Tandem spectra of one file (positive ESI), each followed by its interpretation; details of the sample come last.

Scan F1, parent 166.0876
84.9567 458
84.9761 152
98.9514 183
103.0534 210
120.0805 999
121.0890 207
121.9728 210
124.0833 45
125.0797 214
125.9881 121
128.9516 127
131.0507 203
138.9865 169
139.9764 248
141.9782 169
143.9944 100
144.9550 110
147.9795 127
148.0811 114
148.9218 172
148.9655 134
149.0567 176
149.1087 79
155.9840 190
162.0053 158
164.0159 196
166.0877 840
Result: Ion C9H12NO2+, likely [M+H]+ of C9H11NO2; structure open. Some main peaks are unassigned, so the spectrum may be mixed. It comes off at 0.8 min.

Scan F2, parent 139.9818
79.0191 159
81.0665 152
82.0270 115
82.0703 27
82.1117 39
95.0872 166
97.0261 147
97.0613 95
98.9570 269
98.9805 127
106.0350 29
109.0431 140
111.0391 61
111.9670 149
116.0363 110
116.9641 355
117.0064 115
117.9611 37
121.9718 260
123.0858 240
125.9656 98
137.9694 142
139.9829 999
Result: Neutral losses: H2O to 121.9718. It comes off at 1.4 min.

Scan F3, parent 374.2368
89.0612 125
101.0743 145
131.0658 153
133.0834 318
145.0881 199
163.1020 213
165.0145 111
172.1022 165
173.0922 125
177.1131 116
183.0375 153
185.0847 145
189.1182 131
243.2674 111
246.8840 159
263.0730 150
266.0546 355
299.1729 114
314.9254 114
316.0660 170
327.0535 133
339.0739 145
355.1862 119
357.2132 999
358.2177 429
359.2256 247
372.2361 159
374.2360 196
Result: Fragments with one fitting formula: 89.0612 C4H9O2+. It comes off at 2.3 min.

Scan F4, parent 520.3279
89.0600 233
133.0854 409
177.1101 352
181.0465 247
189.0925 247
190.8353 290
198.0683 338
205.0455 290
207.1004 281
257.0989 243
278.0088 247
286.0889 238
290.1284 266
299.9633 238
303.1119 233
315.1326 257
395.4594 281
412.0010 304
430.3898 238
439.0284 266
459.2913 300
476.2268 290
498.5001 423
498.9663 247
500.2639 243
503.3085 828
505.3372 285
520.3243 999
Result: Fragments with one fitting formula: 89.0600 C4H9O2+. It comes off at 2.7 min.

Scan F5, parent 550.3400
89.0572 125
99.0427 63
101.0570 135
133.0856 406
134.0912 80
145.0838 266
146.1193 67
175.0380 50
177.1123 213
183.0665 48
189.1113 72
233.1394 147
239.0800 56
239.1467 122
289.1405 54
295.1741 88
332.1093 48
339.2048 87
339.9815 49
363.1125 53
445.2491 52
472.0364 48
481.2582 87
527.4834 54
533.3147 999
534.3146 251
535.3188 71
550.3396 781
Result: Neutral losses: NH3 to 533.3147. Fragments with one fitting formula: 146.1193 C7H16NO2+. It comes off at 2.8 min.

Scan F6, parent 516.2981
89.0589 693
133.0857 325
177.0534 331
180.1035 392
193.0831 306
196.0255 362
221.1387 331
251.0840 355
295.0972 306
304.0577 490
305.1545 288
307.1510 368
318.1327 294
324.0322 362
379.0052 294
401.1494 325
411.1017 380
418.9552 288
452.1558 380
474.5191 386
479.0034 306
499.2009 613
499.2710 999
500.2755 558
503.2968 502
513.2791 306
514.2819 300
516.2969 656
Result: Neutral losses: NH3 to 499.2710. Fragments with one fitting formula: 89.0589 C4H9O2+. It comes off at 2.8 min.

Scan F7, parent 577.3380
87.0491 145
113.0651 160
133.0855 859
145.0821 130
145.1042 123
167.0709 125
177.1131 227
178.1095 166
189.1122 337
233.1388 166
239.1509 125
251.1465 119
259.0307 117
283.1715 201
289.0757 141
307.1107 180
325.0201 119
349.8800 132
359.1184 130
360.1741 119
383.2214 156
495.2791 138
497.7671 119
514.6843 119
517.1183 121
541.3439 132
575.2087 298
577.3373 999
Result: Not annotated. It comes off at 2.9 min.

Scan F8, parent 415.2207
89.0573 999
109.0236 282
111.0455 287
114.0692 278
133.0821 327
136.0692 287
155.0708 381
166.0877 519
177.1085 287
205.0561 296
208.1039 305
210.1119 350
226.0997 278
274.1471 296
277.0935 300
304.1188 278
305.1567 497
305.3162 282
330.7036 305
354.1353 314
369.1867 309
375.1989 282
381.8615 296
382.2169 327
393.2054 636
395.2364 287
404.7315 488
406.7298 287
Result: Fragments with one fitting formula: 111.0455 C6H7O2+. It comes off at 3.3 min.

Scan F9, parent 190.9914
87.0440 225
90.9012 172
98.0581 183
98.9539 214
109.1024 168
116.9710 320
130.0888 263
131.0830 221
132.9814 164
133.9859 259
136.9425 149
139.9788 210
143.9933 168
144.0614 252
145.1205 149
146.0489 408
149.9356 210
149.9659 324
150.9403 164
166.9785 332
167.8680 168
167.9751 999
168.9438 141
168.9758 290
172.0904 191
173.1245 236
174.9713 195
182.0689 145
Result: Not annotated. It comes off at 3.3 min.

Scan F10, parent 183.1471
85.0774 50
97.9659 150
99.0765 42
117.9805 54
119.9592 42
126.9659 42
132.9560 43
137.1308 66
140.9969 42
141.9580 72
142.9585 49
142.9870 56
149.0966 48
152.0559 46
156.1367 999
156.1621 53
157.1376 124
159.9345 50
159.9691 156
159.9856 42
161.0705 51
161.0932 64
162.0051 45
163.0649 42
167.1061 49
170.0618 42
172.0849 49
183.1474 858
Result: Neutral losses: HCN to 156.1367. It comes off at 3.4 min.

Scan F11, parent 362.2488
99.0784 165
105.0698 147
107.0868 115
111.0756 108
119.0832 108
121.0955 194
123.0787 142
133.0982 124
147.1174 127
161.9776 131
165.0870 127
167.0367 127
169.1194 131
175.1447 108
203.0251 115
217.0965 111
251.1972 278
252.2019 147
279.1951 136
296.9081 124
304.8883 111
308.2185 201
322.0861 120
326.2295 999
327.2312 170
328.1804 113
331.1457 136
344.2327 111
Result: Neutral losses: 2 H2O to 326.2295, 3 H2O to 308.2185. Fragments with one fitting formula: 147.1174 C11H15+, 107.0868 C8H11+. It comes off at 3.4 min.

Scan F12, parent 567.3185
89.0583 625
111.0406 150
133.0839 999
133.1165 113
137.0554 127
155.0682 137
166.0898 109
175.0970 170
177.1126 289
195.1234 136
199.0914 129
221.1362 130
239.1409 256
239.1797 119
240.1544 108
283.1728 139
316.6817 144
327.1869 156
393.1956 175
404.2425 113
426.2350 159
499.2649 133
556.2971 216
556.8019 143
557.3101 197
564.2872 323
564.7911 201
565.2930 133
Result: Ion formula probably C25H52NaO10S+. The call may need more than this one scan. It comes off at 3.4 min.

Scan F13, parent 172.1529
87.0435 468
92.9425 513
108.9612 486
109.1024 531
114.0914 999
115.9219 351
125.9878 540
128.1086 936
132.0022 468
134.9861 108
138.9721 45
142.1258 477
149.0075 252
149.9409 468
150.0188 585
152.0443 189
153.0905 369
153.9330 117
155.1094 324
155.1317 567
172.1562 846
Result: Not annotated. It comes off at 4.8 min.

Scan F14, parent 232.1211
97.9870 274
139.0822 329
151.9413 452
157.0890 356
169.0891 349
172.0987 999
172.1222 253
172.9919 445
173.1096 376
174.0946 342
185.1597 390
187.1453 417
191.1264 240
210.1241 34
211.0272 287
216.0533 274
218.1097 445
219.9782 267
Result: Neutral losses: C2H4O2 to 172.0987, C2H5NO2 to 157.0890. It comes off at 5.0 min.

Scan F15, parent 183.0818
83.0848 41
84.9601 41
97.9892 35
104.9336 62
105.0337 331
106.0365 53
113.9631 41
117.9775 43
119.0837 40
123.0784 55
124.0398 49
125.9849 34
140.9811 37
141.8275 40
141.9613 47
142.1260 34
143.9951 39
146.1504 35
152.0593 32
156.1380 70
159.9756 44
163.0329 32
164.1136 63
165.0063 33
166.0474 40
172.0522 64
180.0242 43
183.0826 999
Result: Ion formula probably C13H11O+. This scan alone may not settle the call. It comes off at 5.2 min.

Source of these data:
Sample origin: Homo sapiens
MS platform: maXis
Preparation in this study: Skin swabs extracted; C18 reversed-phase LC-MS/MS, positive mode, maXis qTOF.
Run details: method: C18 reversed-phase, positive mode, maXis; material: skin swab
Dataset: Skin of the Hadza - C18-LC-MS/MS Positive Polarity
MassIVE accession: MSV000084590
